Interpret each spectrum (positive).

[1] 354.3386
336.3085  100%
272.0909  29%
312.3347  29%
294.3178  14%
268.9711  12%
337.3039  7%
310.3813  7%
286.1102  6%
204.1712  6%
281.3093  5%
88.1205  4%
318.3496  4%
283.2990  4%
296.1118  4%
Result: Ion formula probably C22H44NO2+. Much of the strong signal is not assigned to this ion. Retention 32.0 min.

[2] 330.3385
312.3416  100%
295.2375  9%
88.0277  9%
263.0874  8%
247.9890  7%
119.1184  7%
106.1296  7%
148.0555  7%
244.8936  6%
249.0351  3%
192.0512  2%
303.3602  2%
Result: Ion formula probably C20H44NO2+. Much of the strong signal is not assigned to this ion. Retention 32.1 min.

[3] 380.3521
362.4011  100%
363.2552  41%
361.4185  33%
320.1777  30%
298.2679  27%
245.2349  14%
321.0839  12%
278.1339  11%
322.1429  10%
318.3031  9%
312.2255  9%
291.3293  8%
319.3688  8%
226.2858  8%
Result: Composition C22H47NNaO2+; not identified further. This ion alone may not settle the call. Much of the strong signal is not assigned to this ion. Retention 31.9 min.

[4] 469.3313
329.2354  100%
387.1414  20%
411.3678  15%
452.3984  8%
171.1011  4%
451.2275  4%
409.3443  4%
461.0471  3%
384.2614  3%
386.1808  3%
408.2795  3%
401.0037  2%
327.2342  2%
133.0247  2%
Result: Ion formula probably C28H46NaO4+. A better scan would help confirm this. Much of the strong signal is not assigned to this ion. Retention 31.9 min.

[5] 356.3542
338.3427  100% C22H44NO+ loss of H2O
298.1783  5%
314.3191  5%
161.1855  4%
88.1115  4%
257.2129  3%
296.7853  2%
227.1057  1%
Result: Likely formula C22H45NO2 ([M+H]+, ion C22H46NO2+). Estimated probability 0.82. Retention 32.0 min.

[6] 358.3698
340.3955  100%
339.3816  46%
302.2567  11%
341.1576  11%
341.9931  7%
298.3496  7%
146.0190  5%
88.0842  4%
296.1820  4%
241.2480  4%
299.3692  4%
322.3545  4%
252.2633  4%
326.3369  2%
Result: Composition C22H48NO2+; not identified further. Much of the strong signal is not assigned to this ion. Retention 31.9 min.

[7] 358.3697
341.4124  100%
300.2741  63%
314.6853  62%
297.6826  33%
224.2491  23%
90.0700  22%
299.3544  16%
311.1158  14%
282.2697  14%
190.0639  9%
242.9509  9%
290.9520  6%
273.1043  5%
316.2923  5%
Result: Ion formula probably C22H48NO2+. Much of the strong signal is not assigned to this ion. Retention 32.1 min.

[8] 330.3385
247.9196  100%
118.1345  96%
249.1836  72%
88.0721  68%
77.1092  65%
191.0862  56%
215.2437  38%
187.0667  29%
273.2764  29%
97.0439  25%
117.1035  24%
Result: Ion formula probably C20H44NO2+. Much of the strong signal is not assigned to this ion. Retention 31.9 min.

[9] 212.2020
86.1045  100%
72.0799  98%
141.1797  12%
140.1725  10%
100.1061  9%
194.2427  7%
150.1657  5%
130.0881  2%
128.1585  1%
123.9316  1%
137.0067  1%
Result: Ion formula probably C13H26NO+. Much of the strong signal is not assigned to this ion. Retention 32.0 min.

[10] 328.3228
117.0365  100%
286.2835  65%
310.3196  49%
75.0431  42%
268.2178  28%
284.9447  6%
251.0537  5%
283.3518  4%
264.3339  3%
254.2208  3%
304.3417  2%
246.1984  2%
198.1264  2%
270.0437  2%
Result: Ion formula probably C20H42NO2+. Much of the strong signal is not assigned to this ion. Retention 31.8 min.

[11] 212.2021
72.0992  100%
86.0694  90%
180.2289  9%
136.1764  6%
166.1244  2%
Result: Ion formula probably C13H26NO+. Much of the strong signal is not assigned to this ion. Retention 31.8 min.

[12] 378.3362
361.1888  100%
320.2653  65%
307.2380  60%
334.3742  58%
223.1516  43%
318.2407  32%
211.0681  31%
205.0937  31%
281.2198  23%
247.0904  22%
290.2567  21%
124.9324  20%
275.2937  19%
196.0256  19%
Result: Composition C22H45NNaO2+; not identified further. This ion alone may not settle the call. Much of the strong signal is not assigned to this ion. Retention 32.0 min.

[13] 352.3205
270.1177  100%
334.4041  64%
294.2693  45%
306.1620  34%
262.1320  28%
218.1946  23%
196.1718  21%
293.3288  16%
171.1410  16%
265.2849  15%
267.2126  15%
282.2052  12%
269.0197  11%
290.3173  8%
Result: Composition C20H43NNaO2+; not identified further. This ion alone may not settle the call. Much of the strong signal is not assigned to this ion. Retention 32.0 min.

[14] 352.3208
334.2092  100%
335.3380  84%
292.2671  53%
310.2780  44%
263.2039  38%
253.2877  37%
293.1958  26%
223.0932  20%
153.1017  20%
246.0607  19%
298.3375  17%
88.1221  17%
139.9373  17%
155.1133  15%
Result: Ion formula probably C20H43NNaO2+. This ion alone may not settle the call. Much of the strong signal is not assigned to this ion. Retention 31.9 min.

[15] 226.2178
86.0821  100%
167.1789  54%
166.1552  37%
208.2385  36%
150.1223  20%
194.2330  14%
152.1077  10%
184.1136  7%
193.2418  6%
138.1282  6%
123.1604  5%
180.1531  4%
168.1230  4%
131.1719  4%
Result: Composition C14H28NO+; not identified further. A better scan would help confirm this. Much of the strong signal is not assigned to this ion. Retention 32.1 min.

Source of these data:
Sample origin: Homo sapiens
Mass spectrometer: LTQ Orbitrap Velos
Study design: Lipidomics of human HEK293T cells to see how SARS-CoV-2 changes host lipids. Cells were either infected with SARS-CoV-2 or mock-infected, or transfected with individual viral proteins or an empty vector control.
Strain: HEK293T
Time: 48 h
Material: cells
Dataset: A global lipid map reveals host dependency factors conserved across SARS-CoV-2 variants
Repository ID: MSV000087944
